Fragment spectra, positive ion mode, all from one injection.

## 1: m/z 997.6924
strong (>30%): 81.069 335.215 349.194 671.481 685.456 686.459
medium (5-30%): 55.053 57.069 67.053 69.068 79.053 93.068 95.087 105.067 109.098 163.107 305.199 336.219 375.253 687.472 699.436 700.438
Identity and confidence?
C57H98NaO12+; most likely C57H98O12 as [M+Na]+. No structure assigned. Estimated probability 0.93. tR 197 s.
Peaks:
- 55.053: C4H7+
- 57.069: C4H9+
- 69.068: C5H9+
- 79.053: C6H7+
- 81.069: C6H9+
- 95.087: C7H11+
- 335.215: C18H32NaO4+

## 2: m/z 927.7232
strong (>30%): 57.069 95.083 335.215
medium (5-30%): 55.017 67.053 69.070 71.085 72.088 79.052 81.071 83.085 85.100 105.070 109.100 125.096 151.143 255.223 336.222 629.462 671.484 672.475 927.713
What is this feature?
Tentative composition C55H100NaO9+. Estimated probability 0.81. tR 197 s.
Peaks:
- 55.017: C3H3O+
- 57.069: C4H9+
- 69.070: C5H9+
- 71.085: C5H11+
- 83.085: C6H11+
- 85.100: C6H13+
- 105.070: C8H9+
- 125.096: C8H13O+
- 671.484: C39H68NaO7+
- 927.713: C55H100NaO9+ precursor

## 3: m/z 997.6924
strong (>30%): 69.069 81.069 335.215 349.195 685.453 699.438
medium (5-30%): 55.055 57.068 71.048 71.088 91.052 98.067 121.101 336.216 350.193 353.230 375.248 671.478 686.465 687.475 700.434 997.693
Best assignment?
C57H98NaO12+; most likely C57H98O12 as [M+Na]+. No structure assigned. Estimated probability 0.92. tR 198 s.
Peaks:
- 55.055: C4H7+
- 57.068: C4H9+
- 69.069: C5H9+
- 71.048: C4H7O+
- 81.069: C6H9+
- 121.101: C9H13+
- 335.215: C18H32NaO4+
- 375.248: C21H36NaO4+
- 671.478: C39H68NaO7+
- 997.693: C57H98NaO12+ precursor

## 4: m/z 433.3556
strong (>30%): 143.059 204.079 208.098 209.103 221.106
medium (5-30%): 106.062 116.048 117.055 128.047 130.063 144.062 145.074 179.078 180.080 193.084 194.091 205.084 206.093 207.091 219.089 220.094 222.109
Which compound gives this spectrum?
C30H45N2+; most likely C30H44N2 as [M+H]+. No structure assigned. Estimated probability 0.87. tR 198 s.
Peaks:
- 116.048: C8H6N+
- 143.059: C9H7N2+
- 145.074: C9H9N2+
- 180.080: C13H10N+
- 204.079: C15H10N+
- 207.091: C14H11N2+
- 221.106: C15H13N2+

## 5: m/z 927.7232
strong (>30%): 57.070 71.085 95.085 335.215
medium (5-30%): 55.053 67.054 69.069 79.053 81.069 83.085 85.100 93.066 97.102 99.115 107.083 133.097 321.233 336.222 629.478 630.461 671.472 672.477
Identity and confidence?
Tentative composition C55H100NaO9+. tR 198 s.
Peaks:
- 55.053: C4H7+
- 57.070: C4H9+
- 67.054: C5H7+
- 69.069: C5H9+
- 71.085: C5H11+
- 79.053: C6H7+
- 83.085: C6H11+
- 85.100: C6H13+
- 95.085: C7H11+
- 97.102: C7H13+
- 335.215: C18H32NaO4+

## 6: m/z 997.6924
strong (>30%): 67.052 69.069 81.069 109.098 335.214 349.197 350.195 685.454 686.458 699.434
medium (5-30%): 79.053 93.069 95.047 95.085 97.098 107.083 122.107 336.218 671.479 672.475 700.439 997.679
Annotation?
C57H98NaO12+; most likely C57H98O12 as [M+Na]+. No structure assigned. Estimated probability 0.92. tR 198 s.
Peaks:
- 69.069: C5H9+
- 79.053: C6H7+
- 93.069: C7H9+
- 95.047: C4H8NaO+
- 95.085: C7H11+
- 699.434: C37H63O12+

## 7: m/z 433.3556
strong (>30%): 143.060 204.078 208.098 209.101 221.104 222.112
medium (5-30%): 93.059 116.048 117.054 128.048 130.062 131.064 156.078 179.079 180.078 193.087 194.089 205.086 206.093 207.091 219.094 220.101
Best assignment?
C30H45N2+; most likely C30H44N2 as [M+H]+. No structure assigned. Estimated probability 0.88. tR 199 s.
Peaks:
- 116.048: C8H6N+
- 128.048: C9H6N+
- 143.060: C9H7N2+
- 180.078: C13H10N+
- 204.078: C15H10N+
- 207.091: C14H11N2+

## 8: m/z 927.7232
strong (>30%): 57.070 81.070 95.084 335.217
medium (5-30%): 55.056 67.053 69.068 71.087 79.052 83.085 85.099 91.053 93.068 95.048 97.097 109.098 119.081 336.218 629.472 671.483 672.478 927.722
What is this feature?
Tentative composition C55H100NaO9+. tR 199 s.
Peaks:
- 55.056: C4H7+
- 57.070: C4H9+
- 69.068: C5H9+
- 71.087: C5H11+
- 81.070: C6H9+
- 83.085: C6H11+
- 335.217: C18H32NaO4+
- 671.483: C39H68NaO7+
- 927.722: C55H100NaO9+ precursor

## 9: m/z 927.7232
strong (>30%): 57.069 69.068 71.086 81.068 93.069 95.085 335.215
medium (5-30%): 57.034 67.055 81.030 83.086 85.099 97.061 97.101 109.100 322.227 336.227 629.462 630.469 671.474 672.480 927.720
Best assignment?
Tentative composition C55H100NaO9+. tR 199 s.
Peaks:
- 57.034: C3H5O+
- 57.069: C4H9+
- 67.055: C5H7+
- 69.068: C5H9+
- 71.086: C5H11+
- 81.030: C3H6NaO+
- 83.086: C6H11+
- 85.099: C6H13+
- 93.069: C7H9+
- 95.085: C7H11+
- 97.061: C4H10NaO+
- 97.101: C7H13+
- 335.215: C18H32NaO4+
- 927.720: C55H100NaO9+ precursor

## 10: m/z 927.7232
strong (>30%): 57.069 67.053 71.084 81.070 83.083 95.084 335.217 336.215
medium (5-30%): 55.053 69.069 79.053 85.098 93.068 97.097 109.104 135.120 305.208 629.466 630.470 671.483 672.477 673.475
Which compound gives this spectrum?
Tentative composition C55H100NaO9+. tR 200 s.
Peaks:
- 55.053: C4H7+
- 57.069: C4H9+
- 67.053: C5H7+
- 69.069: C5H9+
- 71.084: C5H11+
- 81.070: C6H9+
- 335.217: C18H32NaO4+
- 629.466: C35H65O9+
- 671.483: C39H68NaO7+

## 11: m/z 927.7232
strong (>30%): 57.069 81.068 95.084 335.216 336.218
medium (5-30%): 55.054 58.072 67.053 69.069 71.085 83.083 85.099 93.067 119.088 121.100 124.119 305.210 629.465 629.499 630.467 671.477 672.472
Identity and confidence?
Tentative composition C55H100NaO9+. tR 200 s.
Peaks:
- 55.054: C4H7+
- 57.069: C4H9+
- 69.069: C5H9+
- 71.085: C5H11+
- 85.099: C6H13+
- 121.100: C9H13+
- 335.216: C18H32NaO4+
- 629.465: C35H65O9+
- 671.477: C39H68NaO7+

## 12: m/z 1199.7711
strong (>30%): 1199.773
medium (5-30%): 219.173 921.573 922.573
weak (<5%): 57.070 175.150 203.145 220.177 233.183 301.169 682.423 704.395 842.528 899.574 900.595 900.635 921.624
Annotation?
[M+Na]+ of C73H108O12, probably Antioxidant 1010, CC(C)(C)c1cc(CCC(=O)OCC(COC(=O)CCc2cc(C(C)(C)C)c(O)c(C(C)(C)C)c2)(COC(=O)CCc2cc(C(C)(C)C)c(O)c(C(C)(C)C)c2)COC(=O)CCc2cc(C(C)(C)C)c(O)c(C(C)(C)C)c2)cc(C(C)(C)C)c1O. Estimated probability 0.87. tR 201 s.
Ranked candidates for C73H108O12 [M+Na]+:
- Antioxidant 1010, CC(C)(C)c1cc(CCC(=O)OCC(COC(=O)CCc2cc(C(C)(C)C)c(O)c(C(C)(C)C)c2)(COC(=O)CCc2cc(C(C)(C)C)c(O)c(C(C)(C)C)c2)COC(=O)CCc2cc(C(C)(C)C)c(O)c(C(C)(C)C)c2)cc(C(C)(C)C)c1O (87%)
- none of these (13%)
Peaks:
- 57.070: C4H9+
- 1199.773: C73H108NaO12+ precursor

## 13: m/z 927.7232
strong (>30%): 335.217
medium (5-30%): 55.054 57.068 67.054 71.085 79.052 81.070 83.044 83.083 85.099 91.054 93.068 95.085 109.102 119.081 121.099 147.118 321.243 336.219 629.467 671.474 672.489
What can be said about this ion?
Tentative composition C55H100NaO9+. tR 201 s.
Peaks:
- 55.054: C4H7+
- 57.068: C4H9+
- 67.054: C5H7+
- 71.085: C5H11+
- 81.070: C6H9+
- 91.054: C7H7+
- 95.085: C7H11+
- 109.102: C8H13+
- 321.243: C20H33O3+
- 335.217: C18H32NaO4+
- 629.467: C37H66NaO6+

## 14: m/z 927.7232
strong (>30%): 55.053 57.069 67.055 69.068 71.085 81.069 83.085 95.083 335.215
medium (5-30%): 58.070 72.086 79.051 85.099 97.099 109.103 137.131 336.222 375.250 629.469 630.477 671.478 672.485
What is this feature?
Tentative composition C55H100NaO9+. Estimated probability 0.81. tR 202 s.
Peaks:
- 55.053: C4H7+
- 57.069: C4H9+
- 67.055: C5H7+
- 69.068: C5H9+
- 71.085: C5H11+
- 83.085: C6H11+
- 97.099: C7H13+
- 629.469: C37H66NaO6+
- 671.478: C39H68NaO7+

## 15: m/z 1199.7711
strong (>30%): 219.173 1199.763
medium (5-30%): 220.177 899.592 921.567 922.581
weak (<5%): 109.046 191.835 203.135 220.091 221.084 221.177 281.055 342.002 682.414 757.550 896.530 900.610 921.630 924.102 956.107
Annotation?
[M+Na]+ of C73H108O12, probably Antioxidant 1010, CC(C)(C)c1cc(CCC(=O)OCC(COC(=O)CCc2cc(C(C)(C)C)c(O)c(C(C)(C)C)c2)(COC(=O)CCc2cc(C(C)(C)C)c(O)c(C(C)(C)C)c2)COC(=O)CCc2cc(C(C)(C)C)c(O)c(C(C)(C)C)c2)cc(C(C)(C)C)c1O. Estimated probability 0.88. tR 202 s.
Ranked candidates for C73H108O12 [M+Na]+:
- Antioxidant 1010, CC(C)(C)c1cc(CCC(=O)OCC(COC(=O)CCc2cc(C(C)(C)C)c(O)c(C(C)(C)C)c2)(COC(=O)CCc2cc(C(C)(C)C)c(O)c(C(C)(C)C)c2)COC(=O)CCc2cc(C(C)(C)C)c(O)c(C(C)(C)C)c2)cc(C(C)(C)C)c1O (88%)
- none of these (12%)

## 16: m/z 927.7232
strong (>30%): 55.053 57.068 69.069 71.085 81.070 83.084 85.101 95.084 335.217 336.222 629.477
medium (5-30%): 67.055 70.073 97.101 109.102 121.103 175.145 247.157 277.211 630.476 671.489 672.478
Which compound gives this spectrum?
Tentative composition C55H100NaO9+. tR 203 s.
Peaks:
- 55.053: C4H7+
- 57.068: C4H9+
- 67.055: C5H7+
- 69.069: C5H9+
- 71.085: C5H11+
- 81.070: C6H9+
- 83.084: C6H11+
- 85.101: C6H13+
- 97.101: C7H13+
- 109.102: C8H13+
- 277.211: C16H30NaO2+
- 671.489: C39H68NaO7+

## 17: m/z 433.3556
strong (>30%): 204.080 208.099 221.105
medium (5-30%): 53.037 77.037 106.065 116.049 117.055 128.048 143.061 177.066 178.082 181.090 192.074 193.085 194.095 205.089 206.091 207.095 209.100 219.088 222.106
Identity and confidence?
C30H45N2+; most likely C30H44N2 as [M+H]+. No structure assigned. Estimated probability 0.87. tR 203 s.
Peaks:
- 53.037: C4H5+
- 77.037: C6H5+
- 106.065: C7H8N+
- 116.049: C8H6N+
- 128.048: C9H6N+
- 143.061: C9H7N2+
- 194.095: C14H12N+
- 204.080: C15H10N+
- 221.105: C15H13N2+

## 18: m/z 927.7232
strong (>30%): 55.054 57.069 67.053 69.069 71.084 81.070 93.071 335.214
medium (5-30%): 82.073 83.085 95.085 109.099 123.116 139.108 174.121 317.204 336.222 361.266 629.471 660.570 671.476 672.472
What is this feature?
Ion formula C55H100NaO9+; adduct and structure open. A better scan would help confirm this. Estimated probability 0.95. tR 203 s.
Peaks:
- 55.054: C4H7+
- 57.069: C4H9+
- 69.069: C5H9+
- 71.084: C5H11+
- 81.070: C6H9+
- 83.085: C6H11+
- 93.071: C7H9+
- 95.085: C7H11+
- 139.108: C7H16NaO+

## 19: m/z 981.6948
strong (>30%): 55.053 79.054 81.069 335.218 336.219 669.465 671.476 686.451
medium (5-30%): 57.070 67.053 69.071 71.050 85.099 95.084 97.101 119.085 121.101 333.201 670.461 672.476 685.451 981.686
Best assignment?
Tentative composition C57H98NaO11+. tR 204 s.
Peaks:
- 55.053: C4H7+
- 57.070: C4H9+
- 67.053: C5H7+
- 69.071: C5H9+
- 71.050: C4H7O+
- 79.054: C6H7+
- 81.069: C6H9+
- 97.101: C7H13+
- 119.085: C9H11+
- 121.101: C9H13+
- 333.201: C18H30NaO4+
- 671.476: C37H67O10+
- 981.686: C57H98NaO11+ precursor

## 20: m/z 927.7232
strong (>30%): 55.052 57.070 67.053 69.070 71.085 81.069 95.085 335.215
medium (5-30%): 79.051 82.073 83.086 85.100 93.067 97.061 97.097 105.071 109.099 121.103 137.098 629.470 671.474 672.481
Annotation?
Tentative composition C55H100NaO9+. tR 205 s.
Peaks:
- 57.070: C4H9+
- 69.070: C5H9+
- 71.085: C5H11+
- 83.086: C6H11+
- 85.100: C6H13+
- 95.085: C7H11+
- 97.061: C4H10NaO+
- 105.071: C8H9+

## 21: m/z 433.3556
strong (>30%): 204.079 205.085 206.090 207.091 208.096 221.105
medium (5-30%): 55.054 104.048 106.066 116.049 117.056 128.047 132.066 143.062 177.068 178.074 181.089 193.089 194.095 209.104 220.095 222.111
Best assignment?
C30H45N2+; most likely C30H44N2 as [M+H]+. No structure assigned. Estimated probability 0.88. tR 205 s.
Peaks:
- 55.054: C4H7+
- 104.048: C7H6N+
- 106.066: C7H8N+
- 116.049: C8H6N+
- 177.068: C14H9+
- 194.095: C14H12N+
- 204.079: C15H10N+
- 207.091: C14H11N2+
- 221.105: C15H13N2+

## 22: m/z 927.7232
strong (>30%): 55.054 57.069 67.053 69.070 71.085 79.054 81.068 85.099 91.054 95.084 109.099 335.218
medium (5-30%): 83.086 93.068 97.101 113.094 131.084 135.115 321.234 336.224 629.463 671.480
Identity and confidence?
Tentative composition C55H100NaO9+. tR 205 s.
Peaks:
- 55.054: C4H7+
- 57.069: C4H9+
- 69.070: C5H9+
- 71.085: C5H11+
- 79.054: C6H7+
- 83.086: C6H11+
- 85.099: C6H13+
- 91.054: C7H7+
- 97.101: C7H13+
- 113.094: C7H13O+
- 131.084: C10H11+
- 671.480: C39H68NaO7+

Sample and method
Organism or sample type: Antarctic bacteria
Instrument: Agilent QTOF
Study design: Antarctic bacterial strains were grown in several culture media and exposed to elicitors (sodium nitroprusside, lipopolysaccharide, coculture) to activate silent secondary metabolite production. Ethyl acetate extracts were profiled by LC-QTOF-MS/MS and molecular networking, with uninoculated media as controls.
Treatment: sodium nitroprusside (SNP)
Medium: CGA
Study: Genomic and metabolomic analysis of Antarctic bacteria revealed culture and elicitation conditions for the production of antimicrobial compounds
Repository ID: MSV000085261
